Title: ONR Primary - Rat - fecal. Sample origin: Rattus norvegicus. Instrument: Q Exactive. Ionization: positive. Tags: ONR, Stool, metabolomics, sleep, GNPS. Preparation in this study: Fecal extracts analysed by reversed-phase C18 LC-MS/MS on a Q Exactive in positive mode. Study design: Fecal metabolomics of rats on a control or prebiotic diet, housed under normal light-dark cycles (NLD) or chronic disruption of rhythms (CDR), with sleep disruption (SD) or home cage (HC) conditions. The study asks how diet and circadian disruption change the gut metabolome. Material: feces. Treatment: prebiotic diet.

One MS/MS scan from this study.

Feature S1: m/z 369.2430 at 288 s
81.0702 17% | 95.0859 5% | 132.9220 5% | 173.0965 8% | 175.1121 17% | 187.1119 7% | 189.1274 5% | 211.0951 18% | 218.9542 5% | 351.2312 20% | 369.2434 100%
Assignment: Tentative composition C24H33O3+.
Ranked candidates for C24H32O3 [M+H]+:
- CC(C=CC(=O)O)C1CCC2C3C=CC4=CC(=O)CCC4(C)C3CCC12C (0.09)
- CC(=O)C1=C2C=CC3C4(C)CCC(=O)C(C)(C)C4CCC3(C)C2(C)CC1=O (0.05)
- CC12CCC3C(C(=O)C=C4CC(O)C(C5=CCCC5)CC43C)C1CC(=O)C2 (0.03)
- other (0.83)
Peak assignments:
- 81.0702: C6H9+
- 95.0859: C7H11+
- 173.0965: C12H13O+ (C12H20O2 lost)
- 175.1121: C12H15O+ (C12H18O2 lost)
- 187.1119: C13H15O+ (C11H18O2 lost)
- 189.1274: C13H17O+ (C11H16O2 lost)
- 351.2312: C24H31O2+ (H2O lost)
- 369.2434: precursor
